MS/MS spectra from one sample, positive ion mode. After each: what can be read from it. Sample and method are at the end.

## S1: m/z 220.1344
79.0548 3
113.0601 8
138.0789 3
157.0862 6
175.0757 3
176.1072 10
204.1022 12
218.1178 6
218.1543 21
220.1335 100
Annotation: Tentative composition C13H18NO2+. Confidence 0.72. Eluted at 2.9 min.
Peaks:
m/z 79.0548 C6H7+
m/z 113.0601 C6H9O2+
m/z 175.0757 C11H11O2+ loss of C2H7N
m/z 176.1072 C11H14NO+ loss of C2H4O
m/z 204.1022 C12H14NO2+ loss of CH4
m/z 220.1335 C13H18NO2+ precursor

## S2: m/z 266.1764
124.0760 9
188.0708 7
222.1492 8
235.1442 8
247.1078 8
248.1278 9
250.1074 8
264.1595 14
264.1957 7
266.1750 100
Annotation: Tentative composition C15H24NO3+. A better scan would help confirm this. Eluted at 3.0 min.

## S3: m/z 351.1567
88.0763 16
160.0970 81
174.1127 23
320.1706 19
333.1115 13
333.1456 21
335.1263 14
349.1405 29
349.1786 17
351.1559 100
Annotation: Tentative composition C17H23N2O6+. Confidence 0.62. Eluted at 2.9 min.
Peaks:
m/z 88.0763 C4H10NO+
m/z 160.0970 C7H14NO3+
m/z 174.1127 C8H16NO3+
m/z 333.1456 C17H21N2O5+ loss of H2O
m/z 335.1263 C16H19N2O6+ loss of CH4
m/z 351.1559 C17H23N2O6+ precursor

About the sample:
Listed for the study as a whole: Synechococcus, environmental samples
Mass spectrometer: Q Exactive HF-X
Preparation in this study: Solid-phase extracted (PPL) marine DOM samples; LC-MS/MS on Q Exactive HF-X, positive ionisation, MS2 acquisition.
Method: positive mode, MS2, Q Exactive HF-X
Title: DOM Interlab-LCMS 2021 - lab 18
